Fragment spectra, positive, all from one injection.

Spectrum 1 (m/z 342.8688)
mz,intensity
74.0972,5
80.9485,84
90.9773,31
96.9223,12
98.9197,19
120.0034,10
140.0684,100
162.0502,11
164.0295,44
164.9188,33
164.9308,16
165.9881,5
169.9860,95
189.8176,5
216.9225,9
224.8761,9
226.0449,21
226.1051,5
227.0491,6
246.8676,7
Likely inorganic or metal-containing ion. RT = 16 s

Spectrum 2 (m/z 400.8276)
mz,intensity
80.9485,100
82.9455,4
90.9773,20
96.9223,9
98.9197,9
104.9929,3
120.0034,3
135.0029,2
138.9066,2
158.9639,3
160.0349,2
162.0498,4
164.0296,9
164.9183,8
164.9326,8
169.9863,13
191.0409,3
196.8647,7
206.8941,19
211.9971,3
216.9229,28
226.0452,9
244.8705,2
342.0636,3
Likely inorganic or metal-containing ion. RT = 17 s

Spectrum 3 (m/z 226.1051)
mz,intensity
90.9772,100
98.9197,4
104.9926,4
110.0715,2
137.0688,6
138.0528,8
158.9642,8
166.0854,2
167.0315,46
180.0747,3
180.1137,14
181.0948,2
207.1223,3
Ion formula probably C9H17NNaO4+. RT = 18 s

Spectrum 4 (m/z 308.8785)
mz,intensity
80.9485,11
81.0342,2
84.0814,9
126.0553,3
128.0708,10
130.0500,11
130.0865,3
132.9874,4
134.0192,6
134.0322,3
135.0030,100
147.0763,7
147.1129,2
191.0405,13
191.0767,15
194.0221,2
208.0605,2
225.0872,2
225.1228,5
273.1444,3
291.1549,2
By mass alone: 84.0814 C5H10N+. No confident formula. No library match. RT = 19 s

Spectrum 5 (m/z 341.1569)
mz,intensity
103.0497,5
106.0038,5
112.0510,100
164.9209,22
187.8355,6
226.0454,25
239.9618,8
By mass alone: 112.0510 C4H6N3O+. Ranked ion formulas (unconfirmed): C13H21N6O5+, score 0.15. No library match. RT = 23 s

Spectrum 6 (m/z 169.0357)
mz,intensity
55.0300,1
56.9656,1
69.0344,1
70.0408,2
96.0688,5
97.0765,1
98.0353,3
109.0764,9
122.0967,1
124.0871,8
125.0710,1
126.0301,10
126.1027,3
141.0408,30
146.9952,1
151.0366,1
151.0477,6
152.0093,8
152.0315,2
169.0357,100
Likely Uric acid, O=c1[nH]c(=O)c2[nH]c(O)nc2[nH]1 (C5H4N4O3, [M+H]+). Class: Imidazopyrimidines. RT = 24 s.
Fragment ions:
98.0353 C3H4N3O+ (loss of C2HNO2)
126.0301 C4H4N3O2+ (loss of HNCO)
141.0408 C4H5N4O2+ (loss of CO)
169.0357 precursor
Structure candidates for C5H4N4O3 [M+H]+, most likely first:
Uric acid, O=c1[nH]c(=O)c2[nH]c(O)nc2[nH]1 (86%)
2,4-dihydro-1H-pyrazolo[4,3-d]pyrimidine-3,5,7-trione, O=c1[nH]c(=O)c2[nH][nH]c(=O)c2[nH]1 (4%)
none of these (10%)

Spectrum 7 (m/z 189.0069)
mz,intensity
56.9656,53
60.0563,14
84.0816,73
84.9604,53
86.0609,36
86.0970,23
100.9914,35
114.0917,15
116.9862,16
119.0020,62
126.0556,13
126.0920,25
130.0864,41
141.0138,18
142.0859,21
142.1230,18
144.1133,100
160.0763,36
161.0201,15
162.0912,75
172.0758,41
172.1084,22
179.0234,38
Mass differences fit C5H8O4 to 56.9656. No confident formula. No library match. RT = 28 s

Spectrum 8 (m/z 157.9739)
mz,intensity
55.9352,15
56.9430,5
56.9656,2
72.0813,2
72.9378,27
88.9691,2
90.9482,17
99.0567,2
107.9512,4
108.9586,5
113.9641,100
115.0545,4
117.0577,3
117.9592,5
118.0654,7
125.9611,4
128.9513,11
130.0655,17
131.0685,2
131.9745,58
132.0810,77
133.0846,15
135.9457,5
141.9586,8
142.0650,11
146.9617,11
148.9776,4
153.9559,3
Likely inorganic or metal-containing ion. RT = 59 s

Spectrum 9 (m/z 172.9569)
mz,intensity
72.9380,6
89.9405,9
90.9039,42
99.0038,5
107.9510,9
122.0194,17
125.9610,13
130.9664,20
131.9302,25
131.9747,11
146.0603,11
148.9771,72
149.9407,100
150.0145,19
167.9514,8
Likely inorganic or metal-containing ion. RT = 66 s

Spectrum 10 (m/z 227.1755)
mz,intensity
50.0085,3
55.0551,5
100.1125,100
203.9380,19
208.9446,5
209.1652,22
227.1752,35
Likely formula C12H22N2O2 ([M+H]+, ion C12H23N2O2+). RT = 73 s.
Fragment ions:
55.0551 C4H7+
100.1125 C6H14N+
209.1652 C12H21N2O+ (loss of H2O)
227.1752 precursor

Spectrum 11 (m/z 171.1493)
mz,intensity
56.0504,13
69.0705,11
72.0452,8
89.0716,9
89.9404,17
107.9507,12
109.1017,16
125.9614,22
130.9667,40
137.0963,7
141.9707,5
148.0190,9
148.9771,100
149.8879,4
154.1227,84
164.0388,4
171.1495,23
Ion formula C9H19N2O+; adduct and structure open. Much of the strong signal is not assigned to this ion. RT = 90 s

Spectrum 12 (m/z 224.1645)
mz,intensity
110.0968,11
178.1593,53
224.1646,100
Likely formula C13H21NO2 ([M+H]+, ion C13H22NO2+). Class: Carboxylic acids and derivatives. RT = 147 s.
Fragment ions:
110.0968 C7H12N+
178.1593 C12H20N+ (loss of CH2O2)
224.1646 precursor

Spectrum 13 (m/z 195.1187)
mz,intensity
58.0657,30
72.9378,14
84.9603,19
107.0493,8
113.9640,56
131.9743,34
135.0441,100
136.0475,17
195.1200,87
By mass alone: 58.0657 C3H8N+. No confident formula. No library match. RT = 162 s

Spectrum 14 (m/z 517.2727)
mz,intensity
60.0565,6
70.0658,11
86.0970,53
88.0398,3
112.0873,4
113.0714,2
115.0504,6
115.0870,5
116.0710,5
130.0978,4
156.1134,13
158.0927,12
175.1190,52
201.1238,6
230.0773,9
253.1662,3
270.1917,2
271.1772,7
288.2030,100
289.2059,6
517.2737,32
Likely formula C20H36N8O8 ([M+H]+, ion C20H37N8O8+). Class: Polypeptides. RT = 180 s.
Fragment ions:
70.0658 C4H8N+
86.0970 C5H12N+
112.0873 C5H10N3+
115.0504 C4H7N2O2+
115.0870 C5H11N2O+
116.0710 C5H10NO2+
156.1134 C7H14N3O+
158.0927 C6H12N3O2+
175.1190 C6H15N4O2+
201.1238 C9H17N2O3+
230.0773 C8H12N3O5+
271.1772 C12H23N4O3+
288.2030 C12H26N5O3+
517.2737 precursor

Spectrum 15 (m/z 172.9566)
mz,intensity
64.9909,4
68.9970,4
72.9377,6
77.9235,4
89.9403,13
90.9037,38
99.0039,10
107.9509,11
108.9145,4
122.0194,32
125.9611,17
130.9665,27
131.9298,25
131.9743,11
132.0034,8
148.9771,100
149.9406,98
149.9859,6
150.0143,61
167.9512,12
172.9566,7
Likely inorganic or metal-containing ion. RT = 189 s

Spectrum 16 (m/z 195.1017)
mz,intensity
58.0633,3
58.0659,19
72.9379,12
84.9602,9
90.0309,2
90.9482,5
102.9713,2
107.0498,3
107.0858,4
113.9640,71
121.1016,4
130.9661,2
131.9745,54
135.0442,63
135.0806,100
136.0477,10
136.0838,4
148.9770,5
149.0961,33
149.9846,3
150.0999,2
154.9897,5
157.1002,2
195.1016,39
Ion formula probably C11H15O3+. RT = 244 s.
Fragment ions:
107.0858 C8H11+ (loss of C3H4O3)
121.1016 C9H13+ (loss of C2H2O3)
135.0442 C8H7O2+ (loss of C3H8O)
135.0806 C9H11O+ (loss of C2H4O2)
149.0961 C10H13O+ (loss of CH2O2)
195.1016 precursor

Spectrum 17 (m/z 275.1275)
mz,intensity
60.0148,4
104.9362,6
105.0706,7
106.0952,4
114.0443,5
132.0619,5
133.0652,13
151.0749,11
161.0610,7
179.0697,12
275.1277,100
Ion formula C16H19O4+; adduct and structure open. A better scan would help confirm this. RT = 266 s.
Fragment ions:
105.0706 C8H9+
133.0652 C9H9O+
151.0749 C9H11O2+
161.0610 C10H9O2+
275.1277 precursor

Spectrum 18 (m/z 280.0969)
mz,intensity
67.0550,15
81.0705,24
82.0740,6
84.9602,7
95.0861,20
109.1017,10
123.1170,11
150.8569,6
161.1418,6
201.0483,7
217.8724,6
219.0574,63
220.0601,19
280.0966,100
Ion formula probably C18H16OP+. What was isolated is the M+1 isotope of that ion. RT = 288 s

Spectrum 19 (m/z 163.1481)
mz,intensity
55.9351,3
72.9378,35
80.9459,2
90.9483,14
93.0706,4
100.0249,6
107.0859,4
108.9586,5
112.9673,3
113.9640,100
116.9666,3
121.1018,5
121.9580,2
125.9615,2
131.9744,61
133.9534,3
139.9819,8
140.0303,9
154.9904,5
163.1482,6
Ion formula C12H19+; adduct and structure open. A better scan would help confirm this. Much of the strong signal is not assigned to this ion. RT = 292 s

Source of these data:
Organism or sample type: Rattus norvegicus
MS platform: Q Exactive
Study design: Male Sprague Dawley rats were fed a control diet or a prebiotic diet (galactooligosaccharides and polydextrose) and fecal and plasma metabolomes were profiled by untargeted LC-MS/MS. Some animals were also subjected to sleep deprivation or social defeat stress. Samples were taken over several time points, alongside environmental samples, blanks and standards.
Time: time point 4
Treatment: control diet
Latitude and longitude as deposited: 42.06 N, 87.67 W
Sleep: sleep deprivation
Material: blood plasma
Extract: methanol-water methanol-water (4:1)
Method: C18 reverse phase, positive mode, Q Exactive
Strain: Sprague Dawley
Study: ONR Primary - Stool and Plasma
